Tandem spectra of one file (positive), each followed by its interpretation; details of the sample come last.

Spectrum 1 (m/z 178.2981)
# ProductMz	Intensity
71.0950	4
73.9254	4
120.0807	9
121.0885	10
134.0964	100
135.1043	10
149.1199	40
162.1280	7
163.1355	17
Formula: undetermined. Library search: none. Retention time: 977 s.

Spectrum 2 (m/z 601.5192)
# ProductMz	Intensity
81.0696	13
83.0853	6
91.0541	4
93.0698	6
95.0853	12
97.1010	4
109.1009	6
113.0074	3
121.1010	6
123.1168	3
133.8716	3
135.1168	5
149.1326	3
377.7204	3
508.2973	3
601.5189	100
C39H69O4+; most likely C39H70O5 as [M+H-H2O]+. No structure assigned. Likely class: Glycerolipids. Estimated probability 0.89. Retention time: 977 s.
Peak formulas, by exact mass: 81.0696 C6H9+; 83.0853 C6H11+; 91.0541 C7H7+; 93.0698 C7H9+; 95.0853 C7H11+; 97.1010 C7H13+; 109.1009 C8H13+; 121.1010 C9H13+; 123.1168 C9H15+; 135.1168 C10H15+; 149.1326 C11H17+; 601.5189 C39H69O4+ (precursor)

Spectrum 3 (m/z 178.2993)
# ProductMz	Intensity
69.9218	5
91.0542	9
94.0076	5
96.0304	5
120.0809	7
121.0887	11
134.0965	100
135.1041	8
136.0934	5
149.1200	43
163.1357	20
Formula: undetermined. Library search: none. Retention time: 980 s.

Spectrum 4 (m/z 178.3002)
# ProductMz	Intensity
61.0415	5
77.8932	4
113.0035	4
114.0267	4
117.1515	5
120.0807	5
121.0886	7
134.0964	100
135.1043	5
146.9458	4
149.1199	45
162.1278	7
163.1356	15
Formula: undetermined. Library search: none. Retention time: 976 s.

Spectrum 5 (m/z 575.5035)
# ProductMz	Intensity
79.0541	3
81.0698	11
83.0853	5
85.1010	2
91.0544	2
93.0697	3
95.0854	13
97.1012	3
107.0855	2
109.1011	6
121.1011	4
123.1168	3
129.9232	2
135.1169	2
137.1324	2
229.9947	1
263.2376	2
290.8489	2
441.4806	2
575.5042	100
Ion formula probably C37H67O4+. A better scan would help confirm this. Estimated probability 0.83. Retention time: 980 s.
Peak formulas, by exact mass: 79.0541 C6H7+; 81.0698 C6H9+; 83.0853 C6H11+; 85.1010 C6H13+; 91.0544 C7H7+; 93.0697 C7H9+; 95.0854 C7H11+; 97.1012 C7H13+; 107.0855 C8H11+; 109.1011 C8H13+; 121.1011 C9H13+; 123.1168 C9H15+; 135.1169 C10H15+; 137.1324 C10H17+; 263.2376 C18H31O+; 575.5042 C37H67O4+ (precursor)

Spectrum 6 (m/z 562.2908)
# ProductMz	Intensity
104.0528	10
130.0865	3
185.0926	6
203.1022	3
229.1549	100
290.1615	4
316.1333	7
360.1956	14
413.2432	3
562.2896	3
C24H44N5O8S+; most likely C24H43N5O8S as [M+H]+. No structure assigned. Estimated probability 0.88. Retention time: 980 s.
Peak formulas, by exact mass: 104.0528 C4H10NS+; 185.0926 C8H13N2O3+; 229.1549 C11H21N2O3+; 360.1956 C16H30N3O4S+; 562.2896 C24H44N5O8S+ (precursor)

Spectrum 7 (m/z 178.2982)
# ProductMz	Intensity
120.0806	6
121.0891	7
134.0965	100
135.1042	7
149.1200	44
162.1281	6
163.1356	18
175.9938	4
Formula: undetermined. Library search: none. Retention time: 983 s.

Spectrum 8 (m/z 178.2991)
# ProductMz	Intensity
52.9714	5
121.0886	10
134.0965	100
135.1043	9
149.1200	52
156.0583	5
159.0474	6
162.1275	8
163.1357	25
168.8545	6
Formula: undetermined. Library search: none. Retention time: 972 s.

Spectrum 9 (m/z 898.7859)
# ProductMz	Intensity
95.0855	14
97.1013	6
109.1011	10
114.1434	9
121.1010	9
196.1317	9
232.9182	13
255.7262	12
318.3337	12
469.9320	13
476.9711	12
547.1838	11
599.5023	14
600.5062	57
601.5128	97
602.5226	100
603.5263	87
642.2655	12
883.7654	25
The ion is C57H104NO6+. Retention time: 973 s.

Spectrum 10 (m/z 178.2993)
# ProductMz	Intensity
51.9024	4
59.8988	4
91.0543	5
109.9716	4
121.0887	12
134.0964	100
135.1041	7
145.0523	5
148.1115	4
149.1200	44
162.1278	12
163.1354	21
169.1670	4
Formula: undetermined. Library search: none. Retention time: 985 s.

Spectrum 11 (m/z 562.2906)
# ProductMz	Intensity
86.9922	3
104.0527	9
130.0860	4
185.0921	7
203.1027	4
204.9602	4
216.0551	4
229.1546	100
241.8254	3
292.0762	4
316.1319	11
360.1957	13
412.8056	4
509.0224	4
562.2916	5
C24H44N5O8S+; most likely C24H43N5O8S as [M+H]+. No structure assigned. Estimated probability 0.87. Retention time: 974 s.
Peak formulas, by exact mass: 104.0527 C4H10NS+; 185.0921 C8H13N2O3+; 203.1027 C8H15N2O4+; 229.1546 C11H21N2O3+; 316.1319 C13H22N3O4S+; 562.2916 C24H44N5O8S+ (precursor)

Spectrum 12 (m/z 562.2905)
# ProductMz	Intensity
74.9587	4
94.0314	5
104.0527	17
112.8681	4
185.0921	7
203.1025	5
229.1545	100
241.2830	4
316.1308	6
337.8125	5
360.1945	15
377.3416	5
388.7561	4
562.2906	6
C24H44N5O8S+; most likely C24H43N5O8S as [M+H]+. No structure assigned. Estimated probability 0.87. Retention time: 984 s.
Peak formulas, by exact mass: 94.0314 C2H8NOS+; 104.0527 C4H10NS+; 185.0921 C8H13N2O3+; 203.1025 C8H15N2O4+; 229.1545 C11H21N2O3+; 360.1945 C16H30N3O4S+; 562.2906 C24H44N5O8S+ (precursor)

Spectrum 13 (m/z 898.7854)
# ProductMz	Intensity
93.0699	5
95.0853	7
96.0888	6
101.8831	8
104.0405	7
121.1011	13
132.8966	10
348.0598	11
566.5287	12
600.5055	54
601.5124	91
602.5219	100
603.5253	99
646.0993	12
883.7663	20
The ion is C57H104NO6+. Retention time: 976 s.

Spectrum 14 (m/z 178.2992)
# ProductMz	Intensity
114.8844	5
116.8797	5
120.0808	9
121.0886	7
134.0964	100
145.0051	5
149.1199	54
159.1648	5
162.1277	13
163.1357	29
Formula: undetermined. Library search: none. Retention time: 975 s.

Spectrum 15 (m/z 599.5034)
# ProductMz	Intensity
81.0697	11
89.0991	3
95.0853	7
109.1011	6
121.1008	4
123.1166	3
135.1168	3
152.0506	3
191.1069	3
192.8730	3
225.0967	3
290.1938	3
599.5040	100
Ion formula probably C39H67O4+. Estimated probability 0.76. Retention time: 971 s.
Peak formulas, by exact mass: 81.0697 C6H9+; 95.0853 C7H11+; 109.1011 C8H13+; 121.1008 C9H13+; 123.1166 C9H15+; 135.1168 C10H15+; 191.1069 C12H15O2+; 599.5040 C39H67O4+ (precursor)

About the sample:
Sample origin: Bifidobacterium longum
MS platform: Orbitrap Fusion Lumos
Study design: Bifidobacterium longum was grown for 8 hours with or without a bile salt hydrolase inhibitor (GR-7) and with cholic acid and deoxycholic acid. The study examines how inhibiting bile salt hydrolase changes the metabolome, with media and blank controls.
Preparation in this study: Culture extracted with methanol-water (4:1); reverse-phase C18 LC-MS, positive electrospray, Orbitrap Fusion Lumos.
Treatment: cholic acid and deoxycholic acid without GR-7
Time: 8 hours
Material: culture
Method: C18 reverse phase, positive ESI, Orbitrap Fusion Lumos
Extract: methanol-water (4:1)
Dataset: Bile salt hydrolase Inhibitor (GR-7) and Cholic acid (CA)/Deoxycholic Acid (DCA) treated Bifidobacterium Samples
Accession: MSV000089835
